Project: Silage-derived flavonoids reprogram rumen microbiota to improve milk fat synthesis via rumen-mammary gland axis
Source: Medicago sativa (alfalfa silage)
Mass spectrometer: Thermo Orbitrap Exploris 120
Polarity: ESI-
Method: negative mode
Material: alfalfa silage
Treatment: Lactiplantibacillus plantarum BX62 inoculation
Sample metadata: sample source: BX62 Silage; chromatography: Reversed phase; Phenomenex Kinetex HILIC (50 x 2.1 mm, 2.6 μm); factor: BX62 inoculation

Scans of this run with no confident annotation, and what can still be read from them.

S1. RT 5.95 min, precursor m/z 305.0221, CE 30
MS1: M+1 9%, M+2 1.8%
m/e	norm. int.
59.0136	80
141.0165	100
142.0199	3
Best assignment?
Reads as salt cluster ion (C8H12O8Na3-).

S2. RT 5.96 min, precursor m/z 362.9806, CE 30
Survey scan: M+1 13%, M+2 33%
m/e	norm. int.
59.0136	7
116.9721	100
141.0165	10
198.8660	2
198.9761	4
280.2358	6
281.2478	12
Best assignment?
Reads as salt cluster ion (C8H12O8ClNa4-).

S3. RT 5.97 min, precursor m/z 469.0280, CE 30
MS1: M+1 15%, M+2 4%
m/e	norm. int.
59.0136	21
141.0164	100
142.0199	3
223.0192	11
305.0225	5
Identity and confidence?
Reads as salt cluster ion (C12H18O12Na5-).

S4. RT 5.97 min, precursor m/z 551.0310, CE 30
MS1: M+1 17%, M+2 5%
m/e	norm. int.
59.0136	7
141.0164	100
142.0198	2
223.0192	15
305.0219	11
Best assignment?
Reads as salt cluster ion (C14H21O14Na6-).

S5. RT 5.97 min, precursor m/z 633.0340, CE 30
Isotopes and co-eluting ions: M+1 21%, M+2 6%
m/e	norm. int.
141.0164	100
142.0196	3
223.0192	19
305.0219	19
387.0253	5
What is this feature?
Reads as salt cluster ion (C16H24O16Na7-).

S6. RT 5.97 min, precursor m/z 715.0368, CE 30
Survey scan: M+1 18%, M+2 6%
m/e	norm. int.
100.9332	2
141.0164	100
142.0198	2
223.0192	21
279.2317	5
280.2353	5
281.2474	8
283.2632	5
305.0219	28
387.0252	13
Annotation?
Reads as salt cluster ion (C18H27O18Na8-).

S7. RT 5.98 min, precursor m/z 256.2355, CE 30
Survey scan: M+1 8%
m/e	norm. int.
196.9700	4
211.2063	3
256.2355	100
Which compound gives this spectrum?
Composition C16H31O2-; not identified further. The selected precursor is its M+1 isotope peak.

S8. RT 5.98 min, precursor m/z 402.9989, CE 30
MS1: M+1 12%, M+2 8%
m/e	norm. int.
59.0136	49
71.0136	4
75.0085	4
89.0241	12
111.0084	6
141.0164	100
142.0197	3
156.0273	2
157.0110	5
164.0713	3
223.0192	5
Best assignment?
Reads as salt cluster ion (C8H15O12PNa3-).
